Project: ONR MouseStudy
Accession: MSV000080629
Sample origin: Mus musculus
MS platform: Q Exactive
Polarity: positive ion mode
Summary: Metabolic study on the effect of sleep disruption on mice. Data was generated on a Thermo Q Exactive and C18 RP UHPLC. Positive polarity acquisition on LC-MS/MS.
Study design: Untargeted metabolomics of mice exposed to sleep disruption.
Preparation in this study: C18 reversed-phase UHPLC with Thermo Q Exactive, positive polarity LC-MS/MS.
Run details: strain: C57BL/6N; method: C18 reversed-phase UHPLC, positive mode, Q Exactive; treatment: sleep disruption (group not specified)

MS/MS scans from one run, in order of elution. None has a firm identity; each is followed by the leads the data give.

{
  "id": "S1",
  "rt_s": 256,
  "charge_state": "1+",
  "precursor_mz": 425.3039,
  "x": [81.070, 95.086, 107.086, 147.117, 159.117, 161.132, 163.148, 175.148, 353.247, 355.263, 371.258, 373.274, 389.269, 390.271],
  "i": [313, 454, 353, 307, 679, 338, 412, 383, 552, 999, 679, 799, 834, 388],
  "label": ["C6H9+", "C7H11+", "C8H11+", "C11H15+", "C12H15+", "C12H17+", "C12H19+", "C13H19+", "C24H33O2+ (loss of C4H8O)", "C24H35O2+ (loss of C4H6O)", "C24H35O3+ (loss of C4H6)", "C24H37O3+ (loss of C4H4)", "", ""]
}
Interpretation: Best ion formula, uncertain: C28H41O3+. Estimated probability 0.74.
Ranked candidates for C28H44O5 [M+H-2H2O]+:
0.13 CC(CCC(=O)OCC=CCO)C1CCC2C3CC(=O)C4CC(O)CCC4(C)C3CCC12C
0.03 CC(CCC(=O)OCC#CCO)C1CCC2C3C(O)CC4CC(O)CCC4(C)C3CCC12C (in silico)
0.84 none of these

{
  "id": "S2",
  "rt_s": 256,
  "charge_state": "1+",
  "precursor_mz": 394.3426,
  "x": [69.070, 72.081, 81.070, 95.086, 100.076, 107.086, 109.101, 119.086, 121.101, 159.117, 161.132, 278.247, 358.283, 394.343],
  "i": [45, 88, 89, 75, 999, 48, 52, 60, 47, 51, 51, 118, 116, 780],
  "label": ["C5H9+", "C4H10N+", "C6H9+", "C7H11+", "C5H10NO+", "C8H11+", "C8H13+", "C9H11+", "", "C12H15+", "C12H17+", "C18H32NO+", "", "precursor"]
}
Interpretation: C23H44N3O2+; most likely C23H43N3O2 as [M+H]+. No structure assigned. Estimated probability 0.89.
Ranked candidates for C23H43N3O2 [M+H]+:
0.15 CCCCCC=CCC=CCCCC(=O)NCCCCNCCCNC(C)=O (in silico)
0.85 none of these

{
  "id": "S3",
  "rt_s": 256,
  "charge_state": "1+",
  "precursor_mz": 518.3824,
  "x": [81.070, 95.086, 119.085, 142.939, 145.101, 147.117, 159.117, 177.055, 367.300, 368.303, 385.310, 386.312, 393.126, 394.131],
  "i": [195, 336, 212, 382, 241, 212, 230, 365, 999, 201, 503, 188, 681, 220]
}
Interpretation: Fragments with one fitting formula: 159.117 C12H15+, 147.117 C11H15+, 145.101 C11H13+, 119.085 C9H11+, 95.086 C7H11+, 81.070 C6H9+.

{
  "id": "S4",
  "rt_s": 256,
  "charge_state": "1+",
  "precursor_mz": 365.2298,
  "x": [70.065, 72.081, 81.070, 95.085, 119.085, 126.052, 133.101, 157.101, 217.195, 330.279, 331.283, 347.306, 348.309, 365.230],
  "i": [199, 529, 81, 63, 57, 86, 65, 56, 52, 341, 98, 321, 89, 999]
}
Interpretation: Fragments with one fitting formula: 157.101 C12H13+, 133.101 C10H13+, 119.085 C9H11+, 95.085 C7H11+, 81.070 C6H9+, 72.081 C4H10N+, 70.065 C4H8N+. Commonly read as 70.065 (proline immonium), though other structures fit.

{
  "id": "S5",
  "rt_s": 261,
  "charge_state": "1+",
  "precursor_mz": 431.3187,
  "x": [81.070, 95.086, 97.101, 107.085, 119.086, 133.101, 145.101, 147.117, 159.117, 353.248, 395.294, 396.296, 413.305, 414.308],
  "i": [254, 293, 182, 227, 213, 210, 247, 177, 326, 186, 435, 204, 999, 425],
  "label": ["C6H9+", "C7H11+", "C7H13+", "C8H11+", "C9H11+", "C10H13+", "C11H13+", "C11H15+", "C12H15+", "C24H33O2+ (loss of C3H10O2)", "C27H39O2+ (loss of 2 H2O)", "", "C27H41O3+ (loss of H2O)", ""]
}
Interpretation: Likely CC(CCCC(CO)C(=O)O)C1CCC2C3C(O)CC4CC(O)CCC4(C)C3CC(O)C12C or a close isomer (C27H46O6, [M+H-2H2O]+). Likely class: Steroids and steroid derivatives. Estimated probability 0.88.
Ranked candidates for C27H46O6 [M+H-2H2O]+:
0.31 CC(CCCC(CO)C(=O)O)C1CCC2C3C(O)CC4CC(O)CCC4(C)C3CC(O)C12C
0.07 CC(CCC(O)C(C)C(=O)O)C1CCC2C3C(O)CC4CC(O)CCC4(C)C3CC(O)C12C
0.04 CC(CC(O)CC(C)C1CCC2C3C(O)CC4CC(O)CCC4(C)C3CC(O)C12C)C(=O)O
0.58 none of these

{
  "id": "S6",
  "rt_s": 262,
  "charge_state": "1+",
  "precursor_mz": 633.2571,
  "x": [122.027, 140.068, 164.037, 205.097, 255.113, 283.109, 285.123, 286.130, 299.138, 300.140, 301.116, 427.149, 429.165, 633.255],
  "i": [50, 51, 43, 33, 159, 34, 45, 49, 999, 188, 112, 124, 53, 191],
  "label": ["", "", "", "", "C15H15N2O2+", "", "C16H17N2O3+", "C13H20NO6+", "C17H19N2O3+", "", "C16H17N2O4+", "", "C22H25N2O7+", "precursor"]
}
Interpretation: Best ion formula, uncertain: C33H37N4O9+. Estimated probability 0.53.

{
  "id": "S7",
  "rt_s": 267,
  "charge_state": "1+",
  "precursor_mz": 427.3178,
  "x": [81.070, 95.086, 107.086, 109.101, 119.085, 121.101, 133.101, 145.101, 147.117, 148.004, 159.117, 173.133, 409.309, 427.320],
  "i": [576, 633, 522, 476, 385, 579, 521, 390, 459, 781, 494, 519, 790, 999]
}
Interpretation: Precursor loses H2O to 409.309. Fragments with one fitting formula: 173.133 C13H17+, 159.117 C12H15+, 147.117 C11H15+, 145.101 C11H13+, 133.101 C10H13+, 119.085 C9H11+, 109.101 C8H13+, 107.086 C8H11+, 95.086 C7H11+, 81.070 C6H9+.

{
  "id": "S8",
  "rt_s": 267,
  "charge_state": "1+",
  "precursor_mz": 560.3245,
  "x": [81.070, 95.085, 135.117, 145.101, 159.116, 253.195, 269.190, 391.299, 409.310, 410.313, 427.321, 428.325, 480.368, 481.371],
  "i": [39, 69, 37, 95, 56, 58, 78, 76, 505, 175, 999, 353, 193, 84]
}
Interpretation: Best ion formula, uncertain: C28H50NO8S+.

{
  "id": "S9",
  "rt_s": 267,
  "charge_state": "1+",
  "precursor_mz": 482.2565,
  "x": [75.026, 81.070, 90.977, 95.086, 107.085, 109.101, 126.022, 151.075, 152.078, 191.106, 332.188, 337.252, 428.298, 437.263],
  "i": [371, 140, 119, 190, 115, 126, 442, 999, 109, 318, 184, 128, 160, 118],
  "label": ["C3H7S+", "C6H9+", "", "C7H11+", "C8H11+", "C8H13+", "C2H8NO3S+", "C9H11O2+", "", "C12H15O2+", "", "C24H33O+", "", ""]
}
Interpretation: C25H40NO6S+; most likely C25H39NO6S as [M+H]+. No structure assigned. Estimated probability 0.78.
Ranked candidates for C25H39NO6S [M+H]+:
0.15 CC(=CCCC1(C)CCc2cc(O)c(C)c(C)c2O1)CCCC(C)C(=O)NCCS(=O)(=O)O (in silico)
0.85 none of these

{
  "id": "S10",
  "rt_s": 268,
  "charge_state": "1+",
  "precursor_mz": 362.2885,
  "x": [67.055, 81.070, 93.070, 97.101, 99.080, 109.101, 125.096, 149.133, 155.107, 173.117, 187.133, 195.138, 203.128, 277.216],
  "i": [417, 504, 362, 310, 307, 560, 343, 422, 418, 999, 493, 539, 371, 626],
  "label": ["C5H7+", "C6H9+", "C7H9+", "C7H13+", "C6H11O+", "C8H13+", "C8H13O+", "C11H17+", "C9H15O2+", "C9H17O3+", "C10H19O3+", "C12H19O2+", "C10H19O4+", "C18H29O2+ (loss of CH11NO3)"]
}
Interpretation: C19H40NO5+; most likely C19H36O5 as [M+NH4]+. No structure assigned. Estimated probability 0.98.

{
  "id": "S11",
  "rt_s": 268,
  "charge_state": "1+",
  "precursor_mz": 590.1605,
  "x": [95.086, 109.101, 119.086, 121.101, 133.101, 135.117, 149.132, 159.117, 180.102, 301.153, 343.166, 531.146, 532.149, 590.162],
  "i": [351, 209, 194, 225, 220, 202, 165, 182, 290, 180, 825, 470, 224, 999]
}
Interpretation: Fragments with one fitting formula: 159.117 C12H15+, 149.132 C11H17+, 135.117 C10H15+, 133.101 C10H13+, 119.086 C9H11+, 109.101 C8H13+, 95.086 C7H11+.

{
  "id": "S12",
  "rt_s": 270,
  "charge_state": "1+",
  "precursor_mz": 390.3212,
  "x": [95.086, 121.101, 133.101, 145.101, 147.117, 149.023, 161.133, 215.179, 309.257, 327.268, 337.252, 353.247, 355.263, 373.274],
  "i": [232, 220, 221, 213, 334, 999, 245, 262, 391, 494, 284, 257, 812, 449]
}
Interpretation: The ion is C21H44NO5+. A better scan would help confirm this.

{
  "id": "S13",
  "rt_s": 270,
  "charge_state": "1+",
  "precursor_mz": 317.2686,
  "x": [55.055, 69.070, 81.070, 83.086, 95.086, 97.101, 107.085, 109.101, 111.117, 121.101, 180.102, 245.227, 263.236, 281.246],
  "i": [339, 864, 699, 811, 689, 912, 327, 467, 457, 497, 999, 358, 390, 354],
  "label": ["C4H7+", "C5H9+", "C6H9+", "C6H11+", "C7H11+", "C7H13+", "C8H11+", "C8H13+", "C8H15+", "", "", "C18H29+ (loss of H8O4)", "C18H31O+ (loss of 3 H2O)", "C18H33O2+ (loss of 2 H2O)"]
}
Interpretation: The ion is C18H37O4+. Likely class: Fatty Acyls. Estimated probability 1.00.

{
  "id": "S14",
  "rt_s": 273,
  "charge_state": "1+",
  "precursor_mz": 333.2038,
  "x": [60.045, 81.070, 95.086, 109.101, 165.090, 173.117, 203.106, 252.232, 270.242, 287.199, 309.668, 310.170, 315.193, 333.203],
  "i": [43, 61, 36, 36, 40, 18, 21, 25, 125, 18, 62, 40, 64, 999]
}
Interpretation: Precursor loses H2O to 315.193, CH2O2 to 287.199. Fragments with one fitting formula: 109.101 C8H13+, 95.086 C7H11+, 81.070 C6H9+, 60.045 C2H6NO+.

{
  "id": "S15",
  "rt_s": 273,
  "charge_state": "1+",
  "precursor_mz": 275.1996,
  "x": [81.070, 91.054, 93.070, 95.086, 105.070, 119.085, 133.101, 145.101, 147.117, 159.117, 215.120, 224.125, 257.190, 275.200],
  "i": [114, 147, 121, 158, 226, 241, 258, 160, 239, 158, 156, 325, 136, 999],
  "label": ["C6H9+", "C7H7+", "C7H9+", "C7H11+", "C8H9+", "C9H11+", "C10H13+", "C11H13+", "C11H15+", "C12H15+", "", "", "C18H25O+ (loss of H2O)", "precursor"]
}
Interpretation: The ion is C18H27O2+. Estimated probability 1.00.

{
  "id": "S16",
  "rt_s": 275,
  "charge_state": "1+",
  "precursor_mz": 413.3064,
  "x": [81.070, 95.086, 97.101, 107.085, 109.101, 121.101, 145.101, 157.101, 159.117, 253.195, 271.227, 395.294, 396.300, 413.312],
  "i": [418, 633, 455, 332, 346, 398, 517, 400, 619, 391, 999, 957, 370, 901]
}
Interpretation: Fragments with one fitting formula: 159.117 C12H15+, 157.101 C12H13+, 145.101 C11H13+, 109.101 C8H13+, 107.085 C8H11+, 97.101 C7H13+, 95.086 C7H11+, 81.070 C6H9+.

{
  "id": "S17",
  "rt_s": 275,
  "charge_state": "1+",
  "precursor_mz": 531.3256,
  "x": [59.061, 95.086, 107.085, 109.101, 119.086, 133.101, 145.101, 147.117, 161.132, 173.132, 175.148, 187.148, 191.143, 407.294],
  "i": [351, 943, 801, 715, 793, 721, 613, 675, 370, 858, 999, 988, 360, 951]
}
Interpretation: Candidate ion formulas, none certain: C30H47N2O4S+ 0.10. Fragments with one fitting formula: 173.132 C13H17+, 161.132 C12H17+, 147.117 C11H15+, 145.101 C11H13+, 133.101 C10H13+, 119.086 C9H11+, 109.101 C8H13+, 107.085 C8H11+, 95.086 C7H11+, 59.061 C2H7N2+.

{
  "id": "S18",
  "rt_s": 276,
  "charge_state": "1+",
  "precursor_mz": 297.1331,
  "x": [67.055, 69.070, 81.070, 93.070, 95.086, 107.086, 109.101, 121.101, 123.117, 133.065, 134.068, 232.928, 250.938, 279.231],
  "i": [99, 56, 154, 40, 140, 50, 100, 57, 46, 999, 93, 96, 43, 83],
  "label": ["C5H7+", "C5H9+", "C6H9+", "C7H9+", "C7H11+", "C8H11+", "C8H13+", "", "C9H15+", "C9H9O+", "", "", "", ""]
}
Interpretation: C15H21O6+; most likely C15H20O6 as [M+H]+. No structure assigned. Estimated probability 0.73.

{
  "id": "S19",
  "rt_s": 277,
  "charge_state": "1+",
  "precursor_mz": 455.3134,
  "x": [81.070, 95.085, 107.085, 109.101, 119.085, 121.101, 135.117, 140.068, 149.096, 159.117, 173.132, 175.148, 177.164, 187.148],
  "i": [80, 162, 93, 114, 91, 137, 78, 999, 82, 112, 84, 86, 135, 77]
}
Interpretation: The ion is C29H43O4+. Some main peaks are unassigned, so the spectrum may be mixed.

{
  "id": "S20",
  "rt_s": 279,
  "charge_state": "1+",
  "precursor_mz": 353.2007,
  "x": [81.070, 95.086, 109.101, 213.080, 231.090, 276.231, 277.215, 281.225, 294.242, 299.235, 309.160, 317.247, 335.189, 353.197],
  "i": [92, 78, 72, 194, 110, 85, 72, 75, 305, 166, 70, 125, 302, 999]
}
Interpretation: Fragments with one fitting formula: 109.101 C8H13+, 95.086 C7H11+, 81.070 C6H9+.

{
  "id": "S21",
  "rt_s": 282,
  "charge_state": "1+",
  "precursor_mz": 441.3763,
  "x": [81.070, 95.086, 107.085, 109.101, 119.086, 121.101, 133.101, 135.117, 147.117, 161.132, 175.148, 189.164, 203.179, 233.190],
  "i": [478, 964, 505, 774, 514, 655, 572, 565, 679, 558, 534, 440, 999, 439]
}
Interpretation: Candidate ion formulas, none certain: C27H53O2S+ 0.46. Fragments with one fitting formula: 161.132 C12H17+, 147.117 C11H15+, 135.117 C10H15+, 133.101 C10H13+, 119.086 C9H11+, 109.101 C8H13+, 107.085 C8H11+, 95.086 C7H11+, 81.070 C6H9+.

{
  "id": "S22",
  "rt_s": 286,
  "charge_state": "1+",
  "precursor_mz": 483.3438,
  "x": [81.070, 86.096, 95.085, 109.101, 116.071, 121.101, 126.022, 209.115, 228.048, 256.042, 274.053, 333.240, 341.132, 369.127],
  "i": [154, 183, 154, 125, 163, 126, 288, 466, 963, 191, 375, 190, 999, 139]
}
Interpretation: Fragments with one fitting formula: 116.071 C5H10NO2+, 109.101 C8H13+, 95.085 C7H11+, 86.096 C5H12N+, 81.070 C6H9+. Commonly read as 86.096 (leucine or isoleucine immonium), though other structures fit.

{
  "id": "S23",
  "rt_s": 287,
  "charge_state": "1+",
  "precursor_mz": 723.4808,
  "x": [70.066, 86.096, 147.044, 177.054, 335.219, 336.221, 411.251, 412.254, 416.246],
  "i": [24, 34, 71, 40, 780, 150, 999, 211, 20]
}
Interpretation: Candidate ion formulas, none certain: C34H74N2NaO8P2+ 0.10.

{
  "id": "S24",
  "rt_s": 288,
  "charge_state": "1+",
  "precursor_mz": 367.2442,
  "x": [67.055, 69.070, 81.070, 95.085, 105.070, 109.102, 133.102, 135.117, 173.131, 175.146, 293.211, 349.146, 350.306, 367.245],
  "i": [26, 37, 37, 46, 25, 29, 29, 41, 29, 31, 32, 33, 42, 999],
  "label": ["C5H7+", "C5H9+", "C6H9+", "C7H11+", "C8H9+", "C8H13+", "C10H13+", "C10H15+", "", "", "C18H29O3+ (loss of CH7NaO2)", "", "", "precursor"]
}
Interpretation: Best ion formula, uncertain: C19H36NaO5+. A better scan would help confirm this. Estimated probability 0.82.

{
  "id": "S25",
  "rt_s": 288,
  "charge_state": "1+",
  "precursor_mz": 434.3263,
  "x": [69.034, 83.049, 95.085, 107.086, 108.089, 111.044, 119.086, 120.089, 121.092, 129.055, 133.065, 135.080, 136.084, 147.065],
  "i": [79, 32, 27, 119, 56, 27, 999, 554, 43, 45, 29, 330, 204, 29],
  "label": ["C4H5O+", "", "", "C8H11+", "", "", "C9H11+", "", "", "C6H9O3+", "", "C9H11O+", "", ""]
}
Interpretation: The ion is C26H44NO4+. A better scan would help confirm this. Estimated probability 0.91.

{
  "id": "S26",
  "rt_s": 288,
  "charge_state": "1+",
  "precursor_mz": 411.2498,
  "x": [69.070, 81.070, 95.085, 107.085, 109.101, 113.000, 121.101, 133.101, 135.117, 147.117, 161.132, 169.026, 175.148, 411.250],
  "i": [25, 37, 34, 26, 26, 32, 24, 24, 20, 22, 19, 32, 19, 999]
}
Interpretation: Fragments with one fitting formula: 161.132 C12H17+, 147.117 C11H15+, 135.117 C10H15+, 133.101 C10H13+, 109.101 C8H13+, 107.085 C8H11+, 95.085 C7H11+, 81.070 C6H9+, 69.070 C5H9+.

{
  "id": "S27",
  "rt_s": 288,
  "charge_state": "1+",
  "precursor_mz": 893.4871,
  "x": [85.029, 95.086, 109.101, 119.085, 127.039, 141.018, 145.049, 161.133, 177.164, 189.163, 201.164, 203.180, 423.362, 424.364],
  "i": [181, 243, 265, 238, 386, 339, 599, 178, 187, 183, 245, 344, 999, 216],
  "label": ["C4H5O2+", "C7H11+", "C8H13+", "C9H11+", "C6H7O3+", "C6H5O4+", "C6H9O4+", "C12H17+", "C13H21+", "C14H21+", "C15H21+", "C15H23+", "C30H47O+", ""]
}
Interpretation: Best ion formula, uncertain: C47H73O16+. Estimated probability 0.72.

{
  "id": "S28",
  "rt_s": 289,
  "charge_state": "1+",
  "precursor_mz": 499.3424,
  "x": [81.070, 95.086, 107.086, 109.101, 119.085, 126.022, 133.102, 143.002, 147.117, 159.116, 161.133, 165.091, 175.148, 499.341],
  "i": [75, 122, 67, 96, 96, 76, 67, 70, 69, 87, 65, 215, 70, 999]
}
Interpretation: Fragments with one fitting formula: 161.133 C12H17+, 159.116 C12H15+, 147.117 C11H15+, 133.102 C10H13+, 119.085 C9H11+, 109.101 C8H13+, 107.086 C8H11+, 95.086 C7H11+, 81.070 C6H9+.

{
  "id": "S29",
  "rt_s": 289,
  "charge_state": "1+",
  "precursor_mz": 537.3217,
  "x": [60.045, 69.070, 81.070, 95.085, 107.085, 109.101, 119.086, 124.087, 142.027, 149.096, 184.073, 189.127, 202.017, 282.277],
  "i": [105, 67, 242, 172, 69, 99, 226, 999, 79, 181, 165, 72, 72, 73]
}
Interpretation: Candidate ion formulas, none certain: C34H41N4O2+ 0.10. Fragments with one fitting formula: 119.086 C9H11+, 109.101 C8H13+, 107.085 C8H11+, 95.085 C7H11+, 81.070 C6H9+, 69.070 C5H9+, 60.045 C2H6NO+.
